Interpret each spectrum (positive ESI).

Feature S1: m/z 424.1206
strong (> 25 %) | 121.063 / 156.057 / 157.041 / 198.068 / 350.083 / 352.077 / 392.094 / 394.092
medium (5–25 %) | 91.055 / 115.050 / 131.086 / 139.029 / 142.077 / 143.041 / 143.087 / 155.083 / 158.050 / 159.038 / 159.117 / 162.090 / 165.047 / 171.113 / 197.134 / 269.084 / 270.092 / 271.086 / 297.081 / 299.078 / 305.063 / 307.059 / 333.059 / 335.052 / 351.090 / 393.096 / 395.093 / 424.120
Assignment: Neutral losses: CH4O to 392.094, C3H9NO2 to 333.059. Low-mass fragments fit 159.117 C12H15+, 131.086 C10H11+, 91.055 C7H7+. Formula: undetermined. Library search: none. Retention time: 5.9 min.

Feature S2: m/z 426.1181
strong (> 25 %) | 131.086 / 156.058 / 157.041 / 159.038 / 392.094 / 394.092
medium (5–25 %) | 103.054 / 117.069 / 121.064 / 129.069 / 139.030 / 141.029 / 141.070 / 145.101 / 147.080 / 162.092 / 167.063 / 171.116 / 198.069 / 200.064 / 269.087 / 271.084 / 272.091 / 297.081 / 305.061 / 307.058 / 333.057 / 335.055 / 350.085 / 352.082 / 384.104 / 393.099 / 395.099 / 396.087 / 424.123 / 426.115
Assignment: Neutral losses: CH4O to 394.092, C3H9NO2 to 335.055. Low-mass fragments fit 145.101 C11H13+, 141.070 C11H9+, 141.029 C5H5N2O3+, 131.086 C10H11+, 129.069 C10H9+, 117.069 C9H9+, 103.054 C8H7+. Formula: undetermined. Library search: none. Retention time: 5.9 min.

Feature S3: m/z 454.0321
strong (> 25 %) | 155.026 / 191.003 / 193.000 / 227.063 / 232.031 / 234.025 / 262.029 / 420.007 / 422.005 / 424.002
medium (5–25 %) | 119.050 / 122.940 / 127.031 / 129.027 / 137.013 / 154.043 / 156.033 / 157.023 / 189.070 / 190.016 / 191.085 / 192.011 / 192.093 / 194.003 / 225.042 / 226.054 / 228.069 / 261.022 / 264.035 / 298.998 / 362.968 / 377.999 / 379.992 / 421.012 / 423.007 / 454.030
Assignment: Neutral losses: CH4O to 422.005, C3H9NO2 to 362.968. Formula: undetermined. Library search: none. Retention time: 6.0 min.

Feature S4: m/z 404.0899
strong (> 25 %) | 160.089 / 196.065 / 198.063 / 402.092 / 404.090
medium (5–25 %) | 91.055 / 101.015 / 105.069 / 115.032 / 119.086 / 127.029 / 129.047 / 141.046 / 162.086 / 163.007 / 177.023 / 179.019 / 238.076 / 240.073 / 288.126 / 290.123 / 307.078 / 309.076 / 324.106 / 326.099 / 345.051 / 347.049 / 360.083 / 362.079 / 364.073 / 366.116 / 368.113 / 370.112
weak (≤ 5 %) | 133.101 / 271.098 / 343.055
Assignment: Neutral losses: HCl to 368.113, C2H2O to 362.079. Low-mass fragments fit 133.101 C10H13+, 119.086 C9H11+, 105.069 C8H9+, 91.055 C7H7+. Formula: undetermined. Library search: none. Retention time: 6.1 min.

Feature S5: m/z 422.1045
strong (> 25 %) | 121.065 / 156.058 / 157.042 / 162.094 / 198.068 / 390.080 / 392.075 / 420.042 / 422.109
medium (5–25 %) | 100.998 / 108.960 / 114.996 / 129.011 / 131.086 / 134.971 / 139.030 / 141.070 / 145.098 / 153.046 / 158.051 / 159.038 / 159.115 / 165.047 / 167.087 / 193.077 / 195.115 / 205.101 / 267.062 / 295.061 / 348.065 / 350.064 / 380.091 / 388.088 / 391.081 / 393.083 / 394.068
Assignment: Low-mass fragments fit 141.070 C11H9+, 131.086 C10H11+. Formula: undetermined. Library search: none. Retention time: 6.2 min.

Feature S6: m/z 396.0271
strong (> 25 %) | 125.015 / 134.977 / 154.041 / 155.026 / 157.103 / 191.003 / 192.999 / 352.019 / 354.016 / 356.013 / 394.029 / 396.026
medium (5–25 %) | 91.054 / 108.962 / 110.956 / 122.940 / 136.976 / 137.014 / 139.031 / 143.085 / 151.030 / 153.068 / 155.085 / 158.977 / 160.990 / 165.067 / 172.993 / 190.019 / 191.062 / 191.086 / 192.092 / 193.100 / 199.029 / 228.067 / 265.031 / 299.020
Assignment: Neutral losses: C2H2O to 354.016. Low-mass fragments fit 155.085 C12H11+, 143.085 C11H11+, 91.054 C7H7+. Often a marker: 91.054 (benzyl or tropylium); isomers are possible. Formula: undetermined. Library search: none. Retention time: 6.2 min.

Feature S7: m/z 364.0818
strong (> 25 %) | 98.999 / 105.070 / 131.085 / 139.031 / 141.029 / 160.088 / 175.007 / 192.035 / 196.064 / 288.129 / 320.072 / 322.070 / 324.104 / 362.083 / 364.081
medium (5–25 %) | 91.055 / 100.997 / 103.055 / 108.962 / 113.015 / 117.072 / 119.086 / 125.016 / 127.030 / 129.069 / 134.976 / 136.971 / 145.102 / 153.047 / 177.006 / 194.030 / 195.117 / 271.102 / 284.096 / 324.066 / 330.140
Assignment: Ion formula probably C17H23Cl3NO+. The selected precursor is its M+2 isotope peak. (p = 0.63). Retention time: 6.3 min.

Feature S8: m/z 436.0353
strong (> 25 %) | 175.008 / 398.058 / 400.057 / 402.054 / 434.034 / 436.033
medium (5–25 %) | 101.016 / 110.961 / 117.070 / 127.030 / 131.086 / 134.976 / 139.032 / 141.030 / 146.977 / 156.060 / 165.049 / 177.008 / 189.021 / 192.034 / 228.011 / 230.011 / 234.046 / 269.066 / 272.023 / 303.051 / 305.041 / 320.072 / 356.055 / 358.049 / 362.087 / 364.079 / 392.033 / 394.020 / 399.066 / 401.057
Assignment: Neutral losses: HCl to 400.057. Low-mass fragments fit 131.086 C10H11+, 117.070 C9H9+. Formula: undetermined. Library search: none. Retention time: 6.3 min.

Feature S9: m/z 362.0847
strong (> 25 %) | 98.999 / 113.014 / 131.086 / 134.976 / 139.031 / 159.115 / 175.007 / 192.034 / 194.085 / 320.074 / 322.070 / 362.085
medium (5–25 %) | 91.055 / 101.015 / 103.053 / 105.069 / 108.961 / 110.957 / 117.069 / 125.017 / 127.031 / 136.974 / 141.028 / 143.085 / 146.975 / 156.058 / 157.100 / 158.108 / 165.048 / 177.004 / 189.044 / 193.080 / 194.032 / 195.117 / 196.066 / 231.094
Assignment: Likely formula C17H22Cl3NO ([M+H]+, ion C17H23Cl3NO+). (p = 0.78). Retention time: 6.3 min.
Peak assignments: 362.085: precursor; 320.074: C15H21Cl3N+ (loss of C2H2O); 231.094: C15H16Cl+; 196.066: C8H16Cl2N+; 195.117: C15H15+; 194.085: C12H15Cl+•; 192.034: C8H12Cl2N+; 175.007: C8H9Cl2+; 158.108: C12H14+•; 157.100: C12H13+; 156.058: C8H11ClN+; 146.975: C6H5Cl2+; 143.085: C11H11+; 139.031: C8H8Cl+; 134.976: C5H5Cl2+; 131.086: C10H11+; 127.031: C7H8Cl+; 117.069: C9H9+; 113.014: C6H6Cl+; 108.961: C3H3Cl2+; 105.069: C8H9+; 101.015: C5H6Cl+; 98.999: C5H4Cl+; 91.055: C7H7+
Structure candidates for C17H22Cl3NO [M+H]+, most likely first: Taveuniamide K, CC(=O)NC(CCCC#CC=CCl)CCCC=CC=C(Cl)Cl, p=0.39; CC(=O)NC(CCCC#CC=C(Cl)Cl)CCCC#CCCCl (in silico), p=0.03; CC(=O)NC(CCCC#CC=CCl)CCCC#CCC(Cl)Cl (in silico), p=0.03; something else, p=0.55

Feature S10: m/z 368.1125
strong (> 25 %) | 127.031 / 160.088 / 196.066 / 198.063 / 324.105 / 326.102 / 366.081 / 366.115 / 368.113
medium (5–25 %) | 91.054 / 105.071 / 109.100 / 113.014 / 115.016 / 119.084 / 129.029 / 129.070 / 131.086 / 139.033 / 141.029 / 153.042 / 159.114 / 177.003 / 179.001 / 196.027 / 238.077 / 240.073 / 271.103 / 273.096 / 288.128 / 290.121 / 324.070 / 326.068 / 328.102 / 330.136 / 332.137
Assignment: Neutral losses: HCl to 332.137, C2H2O to 326.102. Low-mass fragments fit 131.086 C10H11+, 129.070 C10H9+, 91.054 C7H7+. Formula: undetermined. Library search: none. Retention time: 6.3 min.

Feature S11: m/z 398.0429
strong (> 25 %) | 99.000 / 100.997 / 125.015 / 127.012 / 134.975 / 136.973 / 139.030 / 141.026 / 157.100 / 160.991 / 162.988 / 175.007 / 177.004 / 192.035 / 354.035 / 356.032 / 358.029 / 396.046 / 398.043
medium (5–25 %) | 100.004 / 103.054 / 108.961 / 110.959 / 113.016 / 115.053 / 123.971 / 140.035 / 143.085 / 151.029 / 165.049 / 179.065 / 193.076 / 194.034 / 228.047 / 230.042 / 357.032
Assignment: Neutral losses: C2H2O to 356.032. Low-mass fragments fit 157.100 C12H13+, 143.085 C11H11+, 103.054 C8H7+. Formula: undetermined. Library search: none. Retention time: 6.8 min.

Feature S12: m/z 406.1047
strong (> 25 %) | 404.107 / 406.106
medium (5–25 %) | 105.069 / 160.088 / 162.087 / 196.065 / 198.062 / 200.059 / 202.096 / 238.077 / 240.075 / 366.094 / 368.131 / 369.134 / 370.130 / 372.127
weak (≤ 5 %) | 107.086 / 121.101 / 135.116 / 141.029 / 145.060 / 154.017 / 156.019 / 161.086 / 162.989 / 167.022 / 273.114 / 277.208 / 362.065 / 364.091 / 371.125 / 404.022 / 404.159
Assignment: Low-mass fragments fit 145.060 C5H9N2O3+, 141.029 C5H5N2O3+, 121.101 C9H13+, 107.086 C8H11+. Formula: undetermined. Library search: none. Retention time: 6.8 min.

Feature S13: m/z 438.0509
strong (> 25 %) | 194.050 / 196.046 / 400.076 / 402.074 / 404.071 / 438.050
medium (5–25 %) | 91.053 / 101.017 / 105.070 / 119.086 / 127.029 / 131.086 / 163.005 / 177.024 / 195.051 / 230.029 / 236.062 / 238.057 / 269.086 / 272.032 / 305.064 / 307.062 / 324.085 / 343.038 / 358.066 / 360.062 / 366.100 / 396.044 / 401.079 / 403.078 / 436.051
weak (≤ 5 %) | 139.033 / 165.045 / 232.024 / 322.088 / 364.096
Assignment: Neutral losses: HCl to 402.074. Low-mass fragments fit 131.086 C10H11+, 119.086 C9H11+, 105.070 C8H9+. Formula: undetermined. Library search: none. Retention time: 6.8 min.

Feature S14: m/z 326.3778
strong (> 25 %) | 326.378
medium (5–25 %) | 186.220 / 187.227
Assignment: The ion is C22H48N+. A better scan would help confirm this. Retention time: 6.8 min.

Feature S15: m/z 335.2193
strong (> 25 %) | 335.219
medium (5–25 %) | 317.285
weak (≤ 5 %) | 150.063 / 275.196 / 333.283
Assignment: Ion formula probably C18H32NaO4+. A better scan would help confirm this. Retention time: 6.9 min.

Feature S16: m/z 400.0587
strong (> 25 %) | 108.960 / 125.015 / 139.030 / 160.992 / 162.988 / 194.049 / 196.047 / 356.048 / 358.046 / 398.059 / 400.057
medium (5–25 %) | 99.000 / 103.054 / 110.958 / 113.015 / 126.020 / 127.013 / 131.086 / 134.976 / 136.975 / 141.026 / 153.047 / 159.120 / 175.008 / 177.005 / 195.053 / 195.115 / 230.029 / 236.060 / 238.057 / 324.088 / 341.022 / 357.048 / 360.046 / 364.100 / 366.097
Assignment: Neutral losses: C2H2O to 358.046. Low-mass fragments fit 131.086 C10H11+, 103.054 C8H7+. Formula: undetermined. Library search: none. Retention time: 7.0 min.

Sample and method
Sample origin: Cyanobacteria
Instrument: maXis
Study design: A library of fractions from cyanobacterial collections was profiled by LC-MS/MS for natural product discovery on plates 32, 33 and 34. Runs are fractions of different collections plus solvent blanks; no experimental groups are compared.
Study: Cyanobacteria Plate 32 33 34
MassIVE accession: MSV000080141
